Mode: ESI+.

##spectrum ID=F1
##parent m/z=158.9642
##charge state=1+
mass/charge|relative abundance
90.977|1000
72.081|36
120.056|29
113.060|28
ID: Reads as inorganic or metal-containing ion. Estimated probability 0.80. Elutes at 11.7 min.

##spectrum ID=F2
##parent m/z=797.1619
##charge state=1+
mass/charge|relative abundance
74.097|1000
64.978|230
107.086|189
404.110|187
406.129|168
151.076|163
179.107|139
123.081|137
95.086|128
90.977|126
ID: Low-mass fragments fit 151.076 C9H11O2+, 123.081 C8H11O+, 107.086 C8H11+, 95.086 C7H11+. No formula scored well. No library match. Elutes at 11.9 min.

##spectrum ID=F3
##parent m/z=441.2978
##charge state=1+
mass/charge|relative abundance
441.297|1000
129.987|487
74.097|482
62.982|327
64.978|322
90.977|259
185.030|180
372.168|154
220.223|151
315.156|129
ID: The ion is C26H42NaO4+. Some main peaks are unassigned, so the spectrum may be mixed. Elutes at 12.5 min.

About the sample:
Mass spectrometer: Q Exactive HF
Preparation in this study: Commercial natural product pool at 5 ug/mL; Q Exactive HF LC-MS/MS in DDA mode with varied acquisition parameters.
Dose: 5 ug/mL
Material: commercial natural products pool
Method: DDA, isolation window setting 4
Data set: LC-MS/MS DDA Method Optimization Natural Products
